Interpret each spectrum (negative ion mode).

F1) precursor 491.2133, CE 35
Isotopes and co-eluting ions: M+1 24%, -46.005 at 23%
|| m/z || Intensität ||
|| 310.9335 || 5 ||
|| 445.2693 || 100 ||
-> Ion formula probably C22H35O12-. This scan alone may not settle the call. Some main peaks are unassigned, so the spectrum may be mixed. Eluted at 2841 s.

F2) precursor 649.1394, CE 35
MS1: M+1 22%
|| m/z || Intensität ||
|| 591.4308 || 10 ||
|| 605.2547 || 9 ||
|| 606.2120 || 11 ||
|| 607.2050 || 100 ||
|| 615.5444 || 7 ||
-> Ion formula probably C29H29O17-. Another ion of the same compound would help confirm this. Some main peaks are unassigned, so the spectrum may be mixed. Eluted at 2874 s.

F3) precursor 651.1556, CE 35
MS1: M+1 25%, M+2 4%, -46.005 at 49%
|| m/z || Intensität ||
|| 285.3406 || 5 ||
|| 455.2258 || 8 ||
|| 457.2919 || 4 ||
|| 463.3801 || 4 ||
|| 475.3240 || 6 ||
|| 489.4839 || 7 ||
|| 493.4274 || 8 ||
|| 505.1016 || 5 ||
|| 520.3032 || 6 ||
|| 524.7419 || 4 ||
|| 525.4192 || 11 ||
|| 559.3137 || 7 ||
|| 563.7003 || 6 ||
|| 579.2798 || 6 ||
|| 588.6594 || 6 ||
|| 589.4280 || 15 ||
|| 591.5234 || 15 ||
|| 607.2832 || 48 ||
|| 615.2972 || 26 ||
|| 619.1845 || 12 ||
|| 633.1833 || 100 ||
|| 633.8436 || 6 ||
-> Ion formula probably C29H31O17-. Another ion of the same compound would help confirm this. Some main peaks are unassigned, so the spectrum may be mixed. Eluted at 2848 s.

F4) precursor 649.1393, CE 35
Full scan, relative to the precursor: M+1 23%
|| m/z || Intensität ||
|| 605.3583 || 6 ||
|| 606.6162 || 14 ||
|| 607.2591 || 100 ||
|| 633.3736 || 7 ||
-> Ion formula probably C29H29O17-. Another ion of the same compound would help confirm this. Some main peaks are unassigned, so the spectrum may be mixed. Eluted at 2872 s.

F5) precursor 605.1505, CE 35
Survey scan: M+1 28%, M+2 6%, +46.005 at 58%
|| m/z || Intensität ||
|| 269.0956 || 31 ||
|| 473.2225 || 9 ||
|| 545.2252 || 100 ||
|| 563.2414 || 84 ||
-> Ion formula probably C28H29O15-. This scan alone may not settle the call. Some main peaks are unassigned, so the spectrum may be mixed. Eluted at 2843 s.

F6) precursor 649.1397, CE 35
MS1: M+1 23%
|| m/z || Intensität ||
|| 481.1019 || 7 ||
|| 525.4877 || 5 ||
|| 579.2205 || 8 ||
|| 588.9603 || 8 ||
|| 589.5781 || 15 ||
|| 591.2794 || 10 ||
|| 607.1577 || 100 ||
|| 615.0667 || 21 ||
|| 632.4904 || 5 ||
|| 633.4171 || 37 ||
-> Ion formula probably C29H29O17-. Another ion of the same compound would help confirm this. Some main peaks are unassigned, so the spectrum may be mixed. Eluted at 2870 s.

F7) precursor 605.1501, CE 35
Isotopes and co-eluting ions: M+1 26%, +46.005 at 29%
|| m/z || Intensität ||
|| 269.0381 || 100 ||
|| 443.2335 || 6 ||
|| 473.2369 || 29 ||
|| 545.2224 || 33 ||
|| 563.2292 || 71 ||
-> Ion formula probably C28H29O15-. This scan alone may not settle the call. Some main peaks are unassigned, so the spectrum may be mixed. Eluted at 2890 s.

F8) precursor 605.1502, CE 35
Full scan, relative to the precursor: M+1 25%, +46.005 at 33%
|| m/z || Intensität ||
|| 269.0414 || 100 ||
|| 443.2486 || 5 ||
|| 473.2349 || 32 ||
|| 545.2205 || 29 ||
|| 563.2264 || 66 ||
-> Ion formula probably C28H29O15-. This scan alone may not settle the call. Some main peaks are unassigned, so the spectrum may be mixed. Eluted at 2894 s.

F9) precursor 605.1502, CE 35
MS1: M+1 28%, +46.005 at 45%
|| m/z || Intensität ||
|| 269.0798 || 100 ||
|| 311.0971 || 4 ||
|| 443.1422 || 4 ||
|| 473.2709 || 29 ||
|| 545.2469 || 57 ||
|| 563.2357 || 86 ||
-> Ion formula probably C28H29O15-. This scan alone may not settle the call. Some main peaks are unassigned, so the spectrum may be mixed. Eluted at 2865 s.

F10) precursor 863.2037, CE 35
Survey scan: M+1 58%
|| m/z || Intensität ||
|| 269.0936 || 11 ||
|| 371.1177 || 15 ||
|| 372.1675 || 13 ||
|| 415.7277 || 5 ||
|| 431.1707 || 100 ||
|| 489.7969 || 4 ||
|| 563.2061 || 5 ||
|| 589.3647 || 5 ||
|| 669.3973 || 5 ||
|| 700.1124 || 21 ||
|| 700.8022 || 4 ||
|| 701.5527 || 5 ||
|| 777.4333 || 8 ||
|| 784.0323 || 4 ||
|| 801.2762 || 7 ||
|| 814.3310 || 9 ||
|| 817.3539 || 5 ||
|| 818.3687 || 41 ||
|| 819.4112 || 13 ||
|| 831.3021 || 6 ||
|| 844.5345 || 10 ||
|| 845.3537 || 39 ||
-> Composition C42H39O20-; not identified further. Eluted at 2841 s.

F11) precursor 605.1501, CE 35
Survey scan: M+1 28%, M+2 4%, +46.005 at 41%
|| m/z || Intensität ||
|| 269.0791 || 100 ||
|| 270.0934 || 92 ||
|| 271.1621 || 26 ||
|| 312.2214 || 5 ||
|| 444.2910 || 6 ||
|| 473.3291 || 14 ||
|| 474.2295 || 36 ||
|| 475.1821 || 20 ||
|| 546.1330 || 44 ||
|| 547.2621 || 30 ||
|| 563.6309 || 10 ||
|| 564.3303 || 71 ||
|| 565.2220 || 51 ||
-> Ion formula probably C28H29O15-. This scan alone may not settle the call. Some main peaks are unassigned, so the spectrum may be mixed. Eluted at 2879 s.

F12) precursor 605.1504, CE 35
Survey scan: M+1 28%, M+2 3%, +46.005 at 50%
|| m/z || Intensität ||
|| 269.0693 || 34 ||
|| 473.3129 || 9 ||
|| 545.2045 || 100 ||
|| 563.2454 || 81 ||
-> Ion formula probably C28H29O15-. This scan alone may not settle the call. Some main peaks are unassigned, so the spectrum may be mixed. Eluted at 2840 s.

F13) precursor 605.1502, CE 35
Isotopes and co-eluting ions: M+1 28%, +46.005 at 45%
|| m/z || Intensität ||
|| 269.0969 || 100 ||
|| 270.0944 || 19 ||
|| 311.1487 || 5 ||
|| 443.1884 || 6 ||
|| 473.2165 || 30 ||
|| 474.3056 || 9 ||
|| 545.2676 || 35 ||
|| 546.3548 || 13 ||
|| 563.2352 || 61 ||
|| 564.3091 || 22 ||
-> Ion formula probably C28H29O15-. This scan alone may not settle the call. Some main peaks are unassigned, so the spectrum may be mixed. Eluted at 2867 s.

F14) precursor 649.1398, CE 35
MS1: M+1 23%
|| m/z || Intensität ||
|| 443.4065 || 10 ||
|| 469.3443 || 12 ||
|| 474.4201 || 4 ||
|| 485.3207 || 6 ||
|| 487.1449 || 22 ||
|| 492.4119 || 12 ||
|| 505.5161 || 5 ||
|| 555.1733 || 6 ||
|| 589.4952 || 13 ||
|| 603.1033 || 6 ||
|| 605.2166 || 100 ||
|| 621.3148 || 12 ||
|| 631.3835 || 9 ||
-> Ion formula probably C29H29O17-. Another ion of the same compound would help confirm this. Some main peaks are unassigned, so the spectrum may be mixed. Eluted at 2859 s.

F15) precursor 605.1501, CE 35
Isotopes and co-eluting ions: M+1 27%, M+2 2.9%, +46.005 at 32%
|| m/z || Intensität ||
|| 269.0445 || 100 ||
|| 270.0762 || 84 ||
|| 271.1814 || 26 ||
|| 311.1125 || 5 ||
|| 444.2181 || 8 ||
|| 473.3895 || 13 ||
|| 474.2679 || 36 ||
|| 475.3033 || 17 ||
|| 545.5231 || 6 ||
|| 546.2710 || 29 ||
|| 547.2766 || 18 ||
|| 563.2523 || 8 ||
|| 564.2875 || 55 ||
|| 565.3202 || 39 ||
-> Ion formula probably C28H29O15-. This scan alone may not settle the call. Some main peaks are unassigned, so the spectrum may be mixed. Eluted at 2877 s.

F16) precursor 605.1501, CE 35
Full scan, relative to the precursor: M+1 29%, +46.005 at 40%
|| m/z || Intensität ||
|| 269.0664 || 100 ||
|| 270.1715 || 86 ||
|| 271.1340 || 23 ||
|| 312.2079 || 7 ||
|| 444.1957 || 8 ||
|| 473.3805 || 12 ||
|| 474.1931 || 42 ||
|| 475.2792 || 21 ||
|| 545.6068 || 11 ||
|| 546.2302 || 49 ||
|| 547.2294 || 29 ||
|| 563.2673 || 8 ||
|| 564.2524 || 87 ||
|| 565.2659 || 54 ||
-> Ion formula probably C28H29O15-. Some main peaks are unassigned, so the spectrum may be mixed. Eluted at 2882 s.

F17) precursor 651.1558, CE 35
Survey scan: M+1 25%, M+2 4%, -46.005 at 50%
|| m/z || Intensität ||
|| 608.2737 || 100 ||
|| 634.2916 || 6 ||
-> Ion formula probably C29H31O17-. Another ion of the same compound would help confirm this. Some main peaks are unassigned, so the spectrum may be mixed. Eluted at 2851 s.

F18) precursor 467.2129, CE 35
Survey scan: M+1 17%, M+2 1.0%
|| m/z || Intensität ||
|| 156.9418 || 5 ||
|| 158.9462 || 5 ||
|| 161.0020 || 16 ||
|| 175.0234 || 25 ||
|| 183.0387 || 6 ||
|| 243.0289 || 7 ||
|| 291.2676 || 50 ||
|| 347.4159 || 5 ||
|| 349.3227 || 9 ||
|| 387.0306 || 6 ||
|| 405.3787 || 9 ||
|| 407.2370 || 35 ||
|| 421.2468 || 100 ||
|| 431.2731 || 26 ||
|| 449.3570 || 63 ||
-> Ion formula probably C20H35O12-. Some main peaks are unassigned, so the spectrum may be mixed. Eluted at 2846 s.

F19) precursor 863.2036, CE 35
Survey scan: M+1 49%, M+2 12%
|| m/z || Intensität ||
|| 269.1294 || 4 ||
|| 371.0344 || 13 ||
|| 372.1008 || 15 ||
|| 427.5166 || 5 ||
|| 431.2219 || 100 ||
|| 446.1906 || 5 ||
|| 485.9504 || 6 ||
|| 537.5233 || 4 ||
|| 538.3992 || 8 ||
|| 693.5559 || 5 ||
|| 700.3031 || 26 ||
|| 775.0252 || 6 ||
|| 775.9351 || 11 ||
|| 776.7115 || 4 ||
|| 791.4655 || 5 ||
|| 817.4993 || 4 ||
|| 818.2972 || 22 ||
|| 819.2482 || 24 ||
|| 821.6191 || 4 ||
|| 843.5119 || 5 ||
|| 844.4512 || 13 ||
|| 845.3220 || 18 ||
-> Ion formula probably C42H39O20-. Eluted at 2842 s.
Peak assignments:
  372.1008 = C23H16O5-•
  431.2219 = C28H31O4-

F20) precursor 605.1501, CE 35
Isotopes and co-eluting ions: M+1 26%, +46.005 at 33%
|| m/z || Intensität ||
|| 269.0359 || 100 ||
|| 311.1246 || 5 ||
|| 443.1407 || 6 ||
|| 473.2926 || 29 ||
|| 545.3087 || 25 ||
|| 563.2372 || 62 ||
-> Ion formula probably C28H29O15-. This scan alone may not settle the call. Some main peaks are unassigned, so the spectrum may be mixed. Eluted at 2867 s.

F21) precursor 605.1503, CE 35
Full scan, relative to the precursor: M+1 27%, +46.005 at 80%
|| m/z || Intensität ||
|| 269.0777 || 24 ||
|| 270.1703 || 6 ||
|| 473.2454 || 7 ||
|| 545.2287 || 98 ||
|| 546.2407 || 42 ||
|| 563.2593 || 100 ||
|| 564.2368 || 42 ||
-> Ion formula probably C28H29O15-. This scan alone may not settle the call. Some main peaks are unassigned, so the spectrum may be mixed. Eluted at 2862 s.

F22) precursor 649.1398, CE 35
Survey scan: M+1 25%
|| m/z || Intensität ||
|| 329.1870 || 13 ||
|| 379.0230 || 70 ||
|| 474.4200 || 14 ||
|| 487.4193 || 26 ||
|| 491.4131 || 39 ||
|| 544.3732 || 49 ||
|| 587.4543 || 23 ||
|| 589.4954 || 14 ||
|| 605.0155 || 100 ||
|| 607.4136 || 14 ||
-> Ion formula probably C29H29O17-. Another ion of the same compound would help confirm this. Some main peaks are unassigned, so the spectrum may be mixed. Eluted at 2861 s.

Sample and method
Listed for the study as a whole: Petroselinum crispum, blank sample
Instrument: LTQ-FT (Thermo Fisher Scientific)
Run details: organism: Petroselinum crispum; tissue: shoot; cultivar: Paramount; treatment: cultivation shelf grown, 15N labeled
Study: LC-MS analysis of parsley
